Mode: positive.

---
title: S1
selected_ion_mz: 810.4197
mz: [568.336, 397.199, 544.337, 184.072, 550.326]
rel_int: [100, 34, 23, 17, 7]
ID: Ion formula probably C48H60NO10+. Another ion of the same compound would help confirm this. (p = 0.67). Eluted at 1.2 min.
Annotated peaks: m/z 544.337 C32H48O7+•; m/z 397.199 C24H29O5+; m/z 184.072 C9H12O4+•

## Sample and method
Sample origin: Homo sapiens
Material: plasma
Project: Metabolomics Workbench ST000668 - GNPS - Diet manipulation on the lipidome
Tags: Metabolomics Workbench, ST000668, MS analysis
